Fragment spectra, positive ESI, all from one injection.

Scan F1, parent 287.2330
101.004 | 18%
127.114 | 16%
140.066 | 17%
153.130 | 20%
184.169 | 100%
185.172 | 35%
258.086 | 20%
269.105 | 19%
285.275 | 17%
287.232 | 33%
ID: Best ion formula, uncertain: C15H31N2O3+. Some main peaks are unassigned, so the spectrum may be mixed. Retention time: 199 s.

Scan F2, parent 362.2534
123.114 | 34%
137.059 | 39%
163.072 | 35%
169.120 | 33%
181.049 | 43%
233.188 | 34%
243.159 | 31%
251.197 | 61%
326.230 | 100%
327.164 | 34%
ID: Best ion formula, uncertain: C18H36NO6+. This scan alone may not settle the call. Some main peaks are unassigned, so the spectrum may be mixed. Retention time: 199 s.

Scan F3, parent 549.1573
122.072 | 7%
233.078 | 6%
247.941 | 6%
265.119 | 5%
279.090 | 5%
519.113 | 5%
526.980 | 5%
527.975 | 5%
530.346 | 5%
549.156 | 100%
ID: Best ion formula, uncertain: C24H30NaO13+. This ion alone may not settle the call. Retention time: 199 s.

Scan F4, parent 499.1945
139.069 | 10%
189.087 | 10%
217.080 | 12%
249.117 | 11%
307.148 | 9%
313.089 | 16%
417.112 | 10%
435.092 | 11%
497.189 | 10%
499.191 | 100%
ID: Best ion formula, uncertain: C25H32NaO9+. This ion alone may not settle the call. Retention time: 200 s.
Peaks:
417.112 C19H22NaO9+ (C6H10 lost)
189.087 C10H14NaO2+

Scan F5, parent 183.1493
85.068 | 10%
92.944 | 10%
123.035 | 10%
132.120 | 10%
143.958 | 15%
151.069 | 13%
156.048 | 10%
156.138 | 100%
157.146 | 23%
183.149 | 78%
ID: Likely formula C10H18N2O ([M+H]+, ion C10H19N2O+). This scan alone may not settle the call. Retention time: 200 s.
Peaks:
183.149 C10H19N2O+ (precursor)
156.138 C9H18NO+ (HCN lost)

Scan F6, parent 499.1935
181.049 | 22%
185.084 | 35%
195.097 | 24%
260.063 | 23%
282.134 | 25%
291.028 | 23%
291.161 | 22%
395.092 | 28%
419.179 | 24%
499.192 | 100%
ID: Best ion formula, uncertain: C25H32NaO9+. This ion alone may not settle the call. Some main peaks are unassigned, so the spectrum may be mixed. Retention time: 201 s.

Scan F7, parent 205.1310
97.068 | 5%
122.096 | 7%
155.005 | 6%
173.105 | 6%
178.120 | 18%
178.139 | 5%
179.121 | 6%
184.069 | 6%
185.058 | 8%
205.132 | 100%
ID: Best ion formula, uncertain: C10H18N2NaO+. This ion alone may not settle the call. Retention time: 203 s.

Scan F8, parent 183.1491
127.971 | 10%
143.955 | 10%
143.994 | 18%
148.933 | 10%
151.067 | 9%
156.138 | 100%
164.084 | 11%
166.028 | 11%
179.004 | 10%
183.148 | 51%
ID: Likely formula C10H18N2O ([M+H]+, ion C10H19N2O+). This scan alone may not settle the call. Retention time: 203 s.
Peaks:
183.148 C10H19N2O+ (precursor)
156.138 C9H18NO+ (HCN lost)

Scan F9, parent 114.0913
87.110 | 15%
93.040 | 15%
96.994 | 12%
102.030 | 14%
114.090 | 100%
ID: Best ion formula, uncertain: C6H12NO+. Retention time: 208 s.

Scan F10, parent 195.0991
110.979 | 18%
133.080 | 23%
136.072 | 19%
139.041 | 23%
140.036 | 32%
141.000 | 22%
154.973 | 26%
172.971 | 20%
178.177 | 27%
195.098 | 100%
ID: Best ion formula, uncertain: C9H16NaO3+. This ion alone may not settle the call. Some main peaks are unassigned, so the spectrum may be mixed. Retention time: 209 s.

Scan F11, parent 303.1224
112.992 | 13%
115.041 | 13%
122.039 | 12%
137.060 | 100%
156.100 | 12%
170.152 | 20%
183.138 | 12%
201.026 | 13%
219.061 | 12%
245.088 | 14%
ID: Best ion formula, uncertain: C17H19O5+. This scan alone may not settle the call. Some main peaks are unassigned, so the spectrum may be mixed. Retention time: 212 s.

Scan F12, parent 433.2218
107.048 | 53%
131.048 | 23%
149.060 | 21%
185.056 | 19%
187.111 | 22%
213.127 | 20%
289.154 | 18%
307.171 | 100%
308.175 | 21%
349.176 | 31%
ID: Likely formula C24H32O7 ([M+H]+, ion C24H33O7+). This scan alone may not settle the call. Retention time: 220 s.
Peaks:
349.176 C23H25O3+ (CH8O4 lost)
307.171 C21H23O2+ (C3H10O5 lost)
213.127 C15H17O+
187.111 C13H15O+
149.060 C9H9O2+
131.048 C9H7O+
107.048 C7H7O+

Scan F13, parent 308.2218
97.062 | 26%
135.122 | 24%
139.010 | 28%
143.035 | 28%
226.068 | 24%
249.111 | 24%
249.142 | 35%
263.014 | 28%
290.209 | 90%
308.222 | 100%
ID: Best ion formula, uncertain: C18H30NO3+. This scan alone may not settle the call. Some main peaks are unassigned, so the spectrum may be mixed. Retention time: 227 s.

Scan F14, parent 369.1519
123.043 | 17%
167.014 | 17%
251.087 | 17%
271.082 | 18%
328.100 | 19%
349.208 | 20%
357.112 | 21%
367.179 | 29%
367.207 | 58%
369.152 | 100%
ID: Best ion formula, uncertain: C16H26NaO8+. This ion alone may not settle the call. Retention time: 228 s.

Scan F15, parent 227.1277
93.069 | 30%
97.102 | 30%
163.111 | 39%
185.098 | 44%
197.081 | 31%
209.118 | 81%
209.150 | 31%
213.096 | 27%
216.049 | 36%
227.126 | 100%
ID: Best ion formula, uncertain: C12H19O4+. Some main peaks are unassigned, so the spectrum may be mixed. Retention time: 228 s.

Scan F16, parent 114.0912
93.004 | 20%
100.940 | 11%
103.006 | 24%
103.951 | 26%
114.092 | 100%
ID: Best ion formula, uncertain: C6H12NO+. Retention time: 236 s.

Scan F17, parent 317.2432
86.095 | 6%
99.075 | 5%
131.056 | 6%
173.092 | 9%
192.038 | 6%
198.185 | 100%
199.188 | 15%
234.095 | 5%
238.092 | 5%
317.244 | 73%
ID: [M+H]+ of C16H32N2O4; best candidate, uncertain: 2-[2-(decanoylamino)ethyl-(2-hydroxyethyl)amino]acetic acid, CCCCCCCCCC(=O)NCCN(CCO)CC(=O)O. This scan alone may not settle the call. Retention time: 237 s.
Peaks:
317.244 C16H33N2O4+ (precursor)
198.185 C12H24NO+ (C4H9NO3 lost)
173.092 C7H13N2O3+ (C9H20O lost)
86.095 C5H12N+
Chance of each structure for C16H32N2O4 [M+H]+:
2-[2-(decanoylamino)ethyl-(2-hydroxyethyl)amino]acetic acid, CCCCCCCCCC(=O)NCCN(CCO)CC(=O)O: 69%
not listed: 31%

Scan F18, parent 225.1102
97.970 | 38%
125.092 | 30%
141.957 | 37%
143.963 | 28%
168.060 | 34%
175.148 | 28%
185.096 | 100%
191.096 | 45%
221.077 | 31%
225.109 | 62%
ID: Best ion formula, uncertain: C10H18NaO4+. This ion alone may not settle the call. Some main peaks are unassigned, so the spectrum may be mixed. Retention time: 239 s.

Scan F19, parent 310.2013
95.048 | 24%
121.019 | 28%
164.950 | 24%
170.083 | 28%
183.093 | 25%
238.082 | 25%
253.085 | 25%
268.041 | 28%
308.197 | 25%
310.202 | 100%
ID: Best ion formula, uncertain: C17H28NO4+. This scan alone may not settle the call. Some main peaks are unassigned, so the spectrum may be mixed. Retention time: 239 s.

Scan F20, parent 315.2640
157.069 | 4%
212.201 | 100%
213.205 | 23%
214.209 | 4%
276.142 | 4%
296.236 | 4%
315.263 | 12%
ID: Composition C17H35N2O3+; not identified further. This scan alone may not settle the call. Retention time: 241 s.
Peaks:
315.263 C17H35N2O3+ (precursor)
212.201 C13H26NO+ (C4H9NO2 lost)
Chance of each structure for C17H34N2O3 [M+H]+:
2-[3-(decanoylamino)propyl-dimethylazaniumyl]acetate, CCCCCCCCCC(=O)NCCC[N+](C)(C)CC(=O)[O-]: 43%
not listed: 57%

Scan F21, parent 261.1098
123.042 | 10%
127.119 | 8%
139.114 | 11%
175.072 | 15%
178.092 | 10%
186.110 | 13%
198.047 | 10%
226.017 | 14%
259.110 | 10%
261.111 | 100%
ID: Best ion formula, uncertain: C13H18NaO4+. This ion alone may not settle the call. Retention time: 244 s.

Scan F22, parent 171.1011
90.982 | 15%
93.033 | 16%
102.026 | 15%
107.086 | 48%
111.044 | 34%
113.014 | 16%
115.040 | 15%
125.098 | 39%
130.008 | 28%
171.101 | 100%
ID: Best ion formula, uncertain: C9H15O3+. Retention time: 251 s.

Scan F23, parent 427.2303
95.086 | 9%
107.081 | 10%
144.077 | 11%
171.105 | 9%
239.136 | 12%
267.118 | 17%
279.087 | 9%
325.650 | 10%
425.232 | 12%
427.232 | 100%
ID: Best ion formula, uncertain: C20H36NaO8+. This ion alone may not settle the call. Retention time: 251 s.

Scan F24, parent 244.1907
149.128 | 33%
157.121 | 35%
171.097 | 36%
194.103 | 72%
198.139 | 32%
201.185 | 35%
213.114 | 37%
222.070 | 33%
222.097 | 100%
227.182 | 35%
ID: Best ion formula, uncertain: C13H26NO3+. Some main peaks are unassigned, so the spectrum may be mixed. Retention time: 252 s.

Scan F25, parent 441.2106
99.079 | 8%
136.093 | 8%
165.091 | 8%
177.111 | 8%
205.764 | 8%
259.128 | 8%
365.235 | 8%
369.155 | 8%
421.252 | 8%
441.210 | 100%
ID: Best ion formula, uncertain: C20H34NaO9+. This ion alone may not settle the call. Retention time: 253 s.

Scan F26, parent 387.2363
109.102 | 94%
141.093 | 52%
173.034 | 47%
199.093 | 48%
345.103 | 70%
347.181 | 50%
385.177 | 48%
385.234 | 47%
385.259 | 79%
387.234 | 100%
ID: Best ion formula, uncertain: C20H35O7+. This ion alone may not settle the call. Some main peaks are unassigned, so the spectrum may be mixed. Retention time: 253 s.

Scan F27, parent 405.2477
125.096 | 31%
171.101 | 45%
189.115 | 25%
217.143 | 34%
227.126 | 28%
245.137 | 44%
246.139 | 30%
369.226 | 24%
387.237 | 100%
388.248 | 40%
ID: Best ion formula, uncertain: C20H37O8+. Retention time: 254 s.
Peaks:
387.237 C20H35O7+ (H2O lost)
369.226 C20H33O6+ (2 H2O lost)
245.137 C12H21O5+ (C8H16O3 lost)
227.126 C12H19O4+ (C8H18O4 lost)
217.143 C11H21O4+ (C9H16O4 lost)
171.101 C9H15O3+
125.096 C8H13O+

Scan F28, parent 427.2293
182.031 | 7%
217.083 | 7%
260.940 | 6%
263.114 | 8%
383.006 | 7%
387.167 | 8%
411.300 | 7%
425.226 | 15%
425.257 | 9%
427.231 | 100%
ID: Composition C20H36NaO8+; not identified further. This ion alone may not settle the call. Retention time: 254 s.

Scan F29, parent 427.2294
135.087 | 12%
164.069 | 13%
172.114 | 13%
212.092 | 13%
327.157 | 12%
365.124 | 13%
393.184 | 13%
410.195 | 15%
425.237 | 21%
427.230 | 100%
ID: Composition C20H36NaO8+; not identified further. This ion alone may not settle the call. Retention time: 255 s.

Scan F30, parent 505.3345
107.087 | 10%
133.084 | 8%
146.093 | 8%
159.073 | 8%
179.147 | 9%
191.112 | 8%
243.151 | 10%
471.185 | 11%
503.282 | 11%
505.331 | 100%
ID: Best ion formula, uncertain: C24H50NaO9+. This ion alone may not settle the call. Retention time: 261 s.

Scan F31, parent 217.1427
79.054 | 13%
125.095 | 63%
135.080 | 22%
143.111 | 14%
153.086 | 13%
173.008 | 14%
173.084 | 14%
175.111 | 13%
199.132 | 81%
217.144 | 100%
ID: Likely formula C11H20O4 ([M+H]+, ion C11H21O4+). Retention time: 263 s.
Peaks:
217.144 C11H21O4+ (precursor)
199.132 C11H19O3+ (H2O lost)
135.080 C9H11O+ (C2H10O3 lost)
125.095 C8H13O+ (C3H8O3 lost)
79.054 C6H7+ (C5H14O4 lost)

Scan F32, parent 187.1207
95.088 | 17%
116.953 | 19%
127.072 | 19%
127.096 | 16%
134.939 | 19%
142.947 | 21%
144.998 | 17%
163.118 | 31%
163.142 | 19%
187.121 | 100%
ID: Composition C10H16N2Na+; not identified further. This ion alone may not settle the call. Some main peaks are unassigned, so the spectrum may be mixed. Retention time: 264 s.

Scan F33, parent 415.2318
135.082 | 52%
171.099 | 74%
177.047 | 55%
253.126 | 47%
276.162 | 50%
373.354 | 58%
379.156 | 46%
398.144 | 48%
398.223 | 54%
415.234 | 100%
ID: Best ion formula, uncertain: C21H35O8+. This ion alone may not settle the call. Some main peaks are unassigned, so the spectrum may be mixed. Retention time: 264 s.

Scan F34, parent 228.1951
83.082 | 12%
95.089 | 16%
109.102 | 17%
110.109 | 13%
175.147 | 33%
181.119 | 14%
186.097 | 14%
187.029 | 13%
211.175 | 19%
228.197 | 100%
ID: Best ion formula, uncertain: C13H26NO2+. Some main peaks are unassigned, so the spectrum may be mixed. Retention time: 268 s.

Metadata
Organism: Homo sapiens
Acquired on: maXis
Method: maXis Impact, ESI positive
Time: 4 months after first collection (Time2)
Extract: ethanol-water (1:1)
Material: phone surface swab
Data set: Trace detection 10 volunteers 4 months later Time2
